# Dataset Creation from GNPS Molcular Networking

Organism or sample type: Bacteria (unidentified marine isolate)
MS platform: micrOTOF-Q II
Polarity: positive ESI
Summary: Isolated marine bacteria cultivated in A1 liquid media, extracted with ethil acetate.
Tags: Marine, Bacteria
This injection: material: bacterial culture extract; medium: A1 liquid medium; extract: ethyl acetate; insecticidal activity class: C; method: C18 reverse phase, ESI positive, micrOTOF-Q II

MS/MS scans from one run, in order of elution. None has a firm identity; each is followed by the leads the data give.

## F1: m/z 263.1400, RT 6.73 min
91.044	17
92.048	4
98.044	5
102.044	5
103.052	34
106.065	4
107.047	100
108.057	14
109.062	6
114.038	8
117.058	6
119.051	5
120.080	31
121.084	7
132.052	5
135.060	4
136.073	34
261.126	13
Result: Ion C14H19N2O3+, likely [M+H]+ of C14H18N2O3; structure open. This scan alone may not settle the call. Estimated probability 0.79.
Peak formulas, by exact mass: 103.052: C8H7+; 107.047: C7H7O+; 120.080: C8H10N+

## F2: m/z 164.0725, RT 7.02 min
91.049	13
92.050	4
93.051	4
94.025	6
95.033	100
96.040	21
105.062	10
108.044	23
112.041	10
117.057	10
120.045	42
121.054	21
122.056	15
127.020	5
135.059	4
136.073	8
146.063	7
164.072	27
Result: Ion C9H10NO2+, likely [M+H]+ of C9H9NO2; structure open. Some main peaks are unassigned, so the spectrum may be mixed.

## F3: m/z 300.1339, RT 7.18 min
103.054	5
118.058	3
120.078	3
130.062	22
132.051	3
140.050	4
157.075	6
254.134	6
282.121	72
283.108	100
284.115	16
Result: Ion C16H18N3O3+, likely [M+H]+ of C16H17N3O3; structure open. This scan alone may not settle the call. Estimated probability 0.90.
Structure candidates for C16H17N3O3 [M+H]+, most likely first: O=C1C2CC3(O)c4ccccc4NC3N2C(=O)C2CCCN12, p=0.44; not listed, p=0.56
Peak formulas, by exact mass: 103.054: C8H7+; 157.075: C10H9N2+; 282.121: C16H16N3O2+; 283.108: C16H15N2O3+

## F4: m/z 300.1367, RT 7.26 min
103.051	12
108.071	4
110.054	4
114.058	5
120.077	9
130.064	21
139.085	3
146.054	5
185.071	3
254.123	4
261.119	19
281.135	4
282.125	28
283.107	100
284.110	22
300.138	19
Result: Ion C16H18N3O3+, likely [M+H]+ of C16H17N3O3; structure open. This scan alone may not settle the call. Estimated probability 0.81.
Structure candidates for C16H17N3O3 [M+H]+, most likely first: O=C1C2CC3(O)c4ccccc4NC3N2C(=O)C2CCCN12, p=0.39; not listed, p=0.61
Peak formulas, by exact mass: 103.051: C3H7N2O2+; 120.077: C3H10N3O2+; 130.064: C9H8N+; 146.054: C4H8N3O3+; 282.125: C16H16N3O2+; 283.107: C16H15N2O3+

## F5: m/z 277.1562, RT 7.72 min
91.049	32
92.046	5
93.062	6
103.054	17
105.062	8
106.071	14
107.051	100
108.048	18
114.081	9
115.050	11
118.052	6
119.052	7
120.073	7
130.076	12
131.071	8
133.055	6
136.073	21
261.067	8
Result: Ranked ion formulas (unconfirmed): C12H25N2O3S+ (76% of fragment height).

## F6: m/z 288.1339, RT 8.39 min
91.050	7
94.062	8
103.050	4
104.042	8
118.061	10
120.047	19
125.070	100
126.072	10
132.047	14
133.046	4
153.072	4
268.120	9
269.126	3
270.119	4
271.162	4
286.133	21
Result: Ion formula probably C15H18N3O3+. This scan alone may not settle the call. Estimated probability 0.78.
Peak formulas, by exact mass: 91.050: C2H7N2O2+; 103.050: C3H7N2O2+; 118.061: C3H8N3O2+; 125.070: C6H9N2O+

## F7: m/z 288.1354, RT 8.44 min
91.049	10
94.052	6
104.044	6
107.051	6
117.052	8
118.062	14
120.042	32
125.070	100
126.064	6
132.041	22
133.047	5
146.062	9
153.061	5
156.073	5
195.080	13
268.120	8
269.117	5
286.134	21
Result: Ion formula probably C15H18N3O3+. Estimated probability 0.80.
Peak formulas, by exact mass: 91.049: C2H7N2O2+; 120.042: C7H6NO+; 125.070: C6H9N2O+; 126.064: C5H8N3O+; 132.041: C3H6N3O3+; 195.080: C14H11O+

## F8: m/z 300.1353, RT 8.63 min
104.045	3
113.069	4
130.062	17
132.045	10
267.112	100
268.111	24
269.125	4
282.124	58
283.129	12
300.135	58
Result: Ion C16H18N3O3+, likely [M+H]+ of C16H17N3O3; structure open.

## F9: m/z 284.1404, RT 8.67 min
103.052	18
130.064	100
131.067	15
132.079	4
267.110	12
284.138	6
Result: [M+H]+ of C16H17N3O2; a weak lead is cyclo(L-Trp-L-Pro), O=C1NC(Cc2c[nH]c3ccccc23)C(=O)N2CCCC12 or something close to it. Estimated probability 0.54.
Structure candidates for C16H17N3O2 [M+H]+, most likely first: cyclo(L-Trp-L-Pro), O=C1NC(Cc2c[nH]c3ccccc23)C(=O)N2CCCC12, p=0.44; not listed, p=0.56
Peak formulas, by exact mass: 103.052: C8H7+; 130.064: C9H8N+; 267.110: C16H15N2O2+; 284.138: C16H18N3O2+ (precursor)

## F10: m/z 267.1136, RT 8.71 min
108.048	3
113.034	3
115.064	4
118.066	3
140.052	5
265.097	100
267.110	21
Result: Ion formula probably C16H15N2O2+.

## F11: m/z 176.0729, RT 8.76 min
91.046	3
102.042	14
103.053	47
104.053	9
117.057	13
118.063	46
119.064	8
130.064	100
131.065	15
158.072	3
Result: Tentatively Indole-3-acetic acid, O=C(O)Cc1c[nH]c2ccccc12 (C10H9NO2, [M+H]+). This scan alone may not settle the call. Estimated probability 0.54.
Structure candidates for C10H9NO2 [M+H]+, most likely first: Indole-3-acetic acid, O=C(O)Cc1c[nH]c2ccccc12, p=0.54; not listed, p=0.46
Peak formulas, by exact mass: 103.053: C8H7+; 118.063: C8H8N+; 130.064: C9H8N+

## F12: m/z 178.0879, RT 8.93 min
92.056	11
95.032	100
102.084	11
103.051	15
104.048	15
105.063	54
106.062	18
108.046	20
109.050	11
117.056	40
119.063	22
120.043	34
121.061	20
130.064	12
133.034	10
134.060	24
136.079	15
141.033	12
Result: Ion formula probably C10H12NO2+. This scan alone may not settle the call. Some main peaks are unassigned, so the spectrum may be mixed.

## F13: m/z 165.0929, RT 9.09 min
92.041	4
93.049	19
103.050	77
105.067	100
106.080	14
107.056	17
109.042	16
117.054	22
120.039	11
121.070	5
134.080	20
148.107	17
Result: Unknown.

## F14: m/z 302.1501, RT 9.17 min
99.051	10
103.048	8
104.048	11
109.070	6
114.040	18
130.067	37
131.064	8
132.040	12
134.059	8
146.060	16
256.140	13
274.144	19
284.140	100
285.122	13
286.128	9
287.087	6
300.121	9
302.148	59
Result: Ion C16H20N3O3+, likely [M+H]+ of C16H19N3O3; structure open. Estimated probability 0.84.
Peak formulas, by exact mass: 104.048: C7H6N+; 132.040: C3H6N3O3+; 134.059: C8H8NO+; 146.060: C9H8NO+; 284.140: C16H18N3O2+; 285.122: C16H17N2O3+; 302.148: C16H20N3O3+ (precursor)

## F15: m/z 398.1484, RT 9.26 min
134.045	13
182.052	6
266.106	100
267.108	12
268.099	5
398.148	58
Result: Ion C16H24N5O5S+, likely [M+H]+ of C16H23N5O5S; structure open. Likely class: Purine nucleosides. Estimated probability 0.84.
Structure candidates for C16H23N5O5S [M+H]+, most likely first: 2-Methylthioribosyl-trans-zeatin, CSc1nc(NCC=C(C)CO)c2ncn(C3OC(CO)C(O)C3O)c2n1, p=0.15; CSc1nc(NC(O)C=C(C)C)c2ncn(C3OC(CO)C(O)C3O)c2n1, p=0.11; not listed, p=0.74
Peak formulas, by exact mass: 266.106: C11H16N5OS+; 268.099: C13H18NO3S+; 398.148: C16H24N5O5S+ (precursor)
